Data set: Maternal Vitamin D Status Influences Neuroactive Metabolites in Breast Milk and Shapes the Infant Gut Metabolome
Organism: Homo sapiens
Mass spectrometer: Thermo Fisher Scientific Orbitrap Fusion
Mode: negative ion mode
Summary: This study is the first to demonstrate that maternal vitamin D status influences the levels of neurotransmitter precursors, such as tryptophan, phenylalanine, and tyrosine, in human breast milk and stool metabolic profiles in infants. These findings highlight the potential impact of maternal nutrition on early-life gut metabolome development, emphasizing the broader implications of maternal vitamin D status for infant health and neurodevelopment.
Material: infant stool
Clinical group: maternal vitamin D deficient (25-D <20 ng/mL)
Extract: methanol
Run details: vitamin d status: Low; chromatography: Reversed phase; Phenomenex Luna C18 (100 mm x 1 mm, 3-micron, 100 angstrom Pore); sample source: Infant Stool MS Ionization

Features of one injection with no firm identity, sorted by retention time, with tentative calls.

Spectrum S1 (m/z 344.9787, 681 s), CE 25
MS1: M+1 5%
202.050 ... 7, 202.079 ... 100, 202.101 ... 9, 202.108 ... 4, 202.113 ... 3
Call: Candidate ion formulas, none certain: C16H11BrClN2-, score 0.20. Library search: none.

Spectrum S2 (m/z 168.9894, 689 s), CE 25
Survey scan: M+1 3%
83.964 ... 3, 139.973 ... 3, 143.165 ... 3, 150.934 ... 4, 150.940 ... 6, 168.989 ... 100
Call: Reads as inorganic or metal-containing ion.

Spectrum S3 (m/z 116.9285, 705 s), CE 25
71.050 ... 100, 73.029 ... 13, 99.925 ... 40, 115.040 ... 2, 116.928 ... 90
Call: No confident formula. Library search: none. The spectrum may be mixed.
